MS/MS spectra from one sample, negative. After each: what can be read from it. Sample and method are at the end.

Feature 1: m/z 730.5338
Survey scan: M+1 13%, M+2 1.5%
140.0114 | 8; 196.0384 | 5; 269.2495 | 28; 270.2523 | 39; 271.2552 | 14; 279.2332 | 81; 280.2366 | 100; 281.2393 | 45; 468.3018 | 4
Tentative composition C40H75NO8P-. The selected precursor is its M+2 isotope peak. RT = 11.3 min Energy setting: 30.

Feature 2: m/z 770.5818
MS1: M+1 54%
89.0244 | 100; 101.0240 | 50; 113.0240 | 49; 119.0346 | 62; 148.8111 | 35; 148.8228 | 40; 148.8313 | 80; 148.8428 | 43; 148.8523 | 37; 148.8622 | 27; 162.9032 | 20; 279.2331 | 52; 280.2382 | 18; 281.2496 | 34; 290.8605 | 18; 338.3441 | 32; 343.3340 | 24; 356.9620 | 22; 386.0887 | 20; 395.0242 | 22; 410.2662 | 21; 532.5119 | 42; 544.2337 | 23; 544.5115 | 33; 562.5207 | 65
Tentatively the lipid HexCer 36:2;O2 (C42H79NO8, [M+HCOO]-). RT = 11.3 min Energy setting: 30.
Peak formulas, by exact mass: 89.0244 C3H5O3-; 101.0240 C4H5O3-; 113.0240 C5H5O3-; 119.0346 C4H7O4-; 279.2331 C18H31O2-; 281.2496 C18H33O2-; 338.3441 C22H44NO-; 410.2662 C23H38O6-•; 532.5119 C35H66NO2-; 544.5115 C36H66NO2-; 562.5207 C36H68NO3-

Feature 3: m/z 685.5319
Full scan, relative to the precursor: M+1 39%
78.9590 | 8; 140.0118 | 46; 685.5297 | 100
Likely formula C38H75N2O6P ([M-H]-, ion C38H74N2O6P-). This scan alone may not settle the call. RT = 11.2 min Energy setting: 30.
Peak formulas, by exact mass: 78.9590 O3P-; 140.0118 C2H7NO4P-; 685.5297 precursor

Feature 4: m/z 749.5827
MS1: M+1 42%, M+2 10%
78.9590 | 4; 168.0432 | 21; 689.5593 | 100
Likely formula C39H81N2O6P ([M+HCOO]-, ion C40H82N2O8P-). RT = 11.3 min Energy setting: 30.
Peak formulas, by exact mass: 78.9590 O3P-; 168.0432 C4H11NO4P-; 689.5593 C38H78N2O6P- (loss of C2H4O2)

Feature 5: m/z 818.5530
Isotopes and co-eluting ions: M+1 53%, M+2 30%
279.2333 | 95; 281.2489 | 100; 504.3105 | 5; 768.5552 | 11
Tentative composition C44H82ClNO8P-. RT = 11.3 min Energy setting: 30.
Peak formulas, by exact mass: 279.2333 C18H31O2-; 281.2489 C18H33O2-

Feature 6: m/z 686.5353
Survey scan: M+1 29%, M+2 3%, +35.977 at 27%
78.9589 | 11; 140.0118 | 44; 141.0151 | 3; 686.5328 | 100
Tentatively the lipid PE-Cer 36:2;O2 (C38H75N2O6P, [M-H]-). The selected precursor is its M+1 isotope peak. RT = 11.3 min Energy setting: 30.

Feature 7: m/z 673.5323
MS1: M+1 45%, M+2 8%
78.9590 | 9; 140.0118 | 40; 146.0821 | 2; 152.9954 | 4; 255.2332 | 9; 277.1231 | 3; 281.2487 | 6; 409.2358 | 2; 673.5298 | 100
Tentatively the lipid PE-Cer 35:1;O2 (C37H75N2O6P, [M-H]-). RT = 11.2 min Energy setting: 30.
Peak formulas, by exact mass: 78.9590 O3P-; 140.0118 C2H7NO4P-; 146.0821 C6H12NO3-; 152.9954 C3H6O5P-; 255.2332 C16H31O2-; 281.2487 C18H33O2-; 673.5298 precursor

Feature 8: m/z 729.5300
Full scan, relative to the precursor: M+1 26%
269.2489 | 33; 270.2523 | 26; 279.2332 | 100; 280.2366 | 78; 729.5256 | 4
Tentative composition C40H75NO8P-. RT = 11.3 min Energy setting: 30.

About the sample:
Sample origin: Helicoverpa armigera
Mass spectrometer: Thermo Fusion Tribrid Orbitrap
Preparation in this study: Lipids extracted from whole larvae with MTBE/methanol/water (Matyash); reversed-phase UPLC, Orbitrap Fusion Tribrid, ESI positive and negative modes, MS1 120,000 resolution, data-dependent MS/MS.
Material: whole larvae
Medium: artificial diet
Method: negative mode
Time: mid response (12-24 h)
Treatment: artificial diet with rCanPI-7 protease inhibitor
Title: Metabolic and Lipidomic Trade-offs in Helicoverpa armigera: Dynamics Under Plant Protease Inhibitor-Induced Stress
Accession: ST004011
